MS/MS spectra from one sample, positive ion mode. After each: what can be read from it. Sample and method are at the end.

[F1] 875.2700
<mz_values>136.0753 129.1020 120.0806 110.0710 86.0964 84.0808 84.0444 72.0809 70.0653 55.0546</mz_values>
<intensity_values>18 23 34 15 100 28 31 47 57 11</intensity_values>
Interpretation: By mass alone: 136.0753 C8H10NO+, 129.1020 C6H13N2O+, 120.0806 C8H10N+, 110.0710 C5H8N3+, 86.0964 C5H12N+, 84.0808 C5H10N+, 84.0444 C4H6NO+, 72.0809 C4H10N+, 70.0653 C4H8N+, 55.0546 C4H7+. RT 4.9 min.

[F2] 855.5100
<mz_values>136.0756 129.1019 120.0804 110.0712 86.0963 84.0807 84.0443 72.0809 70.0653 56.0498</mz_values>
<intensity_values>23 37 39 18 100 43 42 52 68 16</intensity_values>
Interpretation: By mass alone: 136.0756 C8H10NO+, 129.1019 C6H13N2O+, 120.0804 C8H10N+, 110.0712 C5H8N3+, 86.0963 C5H12N+, 84.0807 C5H10N+, 84.0443 C4H6NO+, 72.0809 C4H10N+, 70.0653 C4H8N+, 56.0498 C3H6N+. RT 5.0 min.

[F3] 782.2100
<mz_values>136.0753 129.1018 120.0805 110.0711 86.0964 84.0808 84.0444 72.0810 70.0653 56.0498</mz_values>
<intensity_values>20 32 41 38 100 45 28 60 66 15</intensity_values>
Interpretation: By mass alone: 136.0753 C8H10NO+, 129.1018 C6H13N2O+, 120.0805 C8H10N+, 110.0711 C5H8N3+, 86.0964 C5H12N+, 84.0808 C5H10N+, 84.0444 C4H6NO+, 72.0810 C4H10N+, 70.0653 C4H8N+, 56.0498 C3H6N+. RT 5.1 min.

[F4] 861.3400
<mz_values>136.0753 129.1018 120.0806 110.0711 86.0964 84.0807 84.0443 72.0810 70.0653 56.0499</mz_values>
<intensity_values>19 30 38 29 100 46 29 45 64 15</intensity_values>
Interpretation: By mass alone: 136.0753 C8H10NO+, 129.1018 C6H13N2O+, 120.0806 C8H10N+, 110.0711 C5H8N3+, 86.0964 C5H12N+, 84.0807 C5H10N+, 84.0443 C4H6NO+, 72.0810 C4H10N+, 70.0653 C4H8N+, 56.0499 C3H6N+. RT 5.1 min.

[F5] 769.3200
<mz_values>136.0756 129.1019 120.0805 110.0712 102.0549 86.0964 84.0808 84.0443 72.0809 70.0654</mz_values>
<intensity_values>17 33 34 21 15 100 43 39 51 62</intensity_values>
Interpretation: By mass alone: 136.0756 C8H10NO+, 129.1019 C6H13N2O+, 120.0805 C8H10N+, 110.0712 C5H8N3+, 102.0549 C4H8NO2+, 86.0964 C5H12N+, 84.0808 C5H10N+, 84.0443 C4H6NO+, 72.0809 C4H10N+, 70.0654 C4H8N+. RT 5.2 min.

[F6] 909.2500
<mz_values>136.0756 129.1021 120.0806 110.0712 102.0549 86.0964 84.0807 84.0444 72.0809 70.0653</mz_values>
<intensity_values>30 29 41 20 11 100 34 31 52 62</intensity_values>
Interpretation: By mass alone: 136.0756 C8H10NO+, 129.1021 C6H13N2O+, 120.0806 C8H10N+, 110.0712 C5H8N3+, 102.0549 C4H8NO2+, 86.0964 C5H12N+, 84.0807 C5H10N+, 84.0444 C4H6NO+, 72.0809 C4H10N+, 70.0653 C4H8N+. RT 5.4 min.

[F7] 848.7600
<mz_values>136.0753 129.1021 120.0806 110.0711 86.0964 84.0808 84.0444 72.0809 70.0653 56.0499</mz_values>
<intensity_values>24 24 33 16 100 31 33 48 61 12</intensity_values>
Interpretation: By mass alone: 136.0753 C8H10NO+, 129.1021 C6H13N2O+, 120.0806 C8H10N+, 110.0711 C5H8N3+, 86.0964 C5H12N+, 84.0808 C5H10N+, 84.0444 C4H6NO+, 72.0809 C4H10N+, 70.0653 C4H8N+, 56.0499 C3H6N+. RT 5.4 min.

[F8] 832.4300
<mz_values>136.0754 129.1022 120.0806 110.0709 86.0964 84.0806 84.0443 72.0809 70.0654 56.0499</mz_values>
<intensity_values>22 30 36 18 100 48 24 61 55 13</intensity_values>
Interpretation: By mass alone: 136.0754 C8H10NO+, 129.1022 C6H13N2O+, 120.0806 C8H10N+, 110.0709 C5H8N3+, 86.0964 C5H12N+, 84.0806 C5H10N+, 84.0443 C4H6NO+, 72.0809 C4H10N+, 70.0654 C4H8N+, 56.0499 C3H6N+. RT 5.5 min.

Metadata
Organism: Mus musculus
MS platform: Q Exactive
Study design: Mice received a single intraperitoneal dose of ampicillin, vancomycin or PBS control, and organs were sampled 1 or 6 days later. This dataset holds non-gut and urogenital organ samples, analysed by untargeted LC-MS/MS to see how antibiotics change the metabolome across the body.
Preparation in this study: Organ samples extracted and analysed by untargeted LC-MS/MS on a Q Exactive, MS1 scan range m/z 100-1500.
Sex: female
Material: brain
Project: ABX 3D Mouse Plates 22-28
Accession: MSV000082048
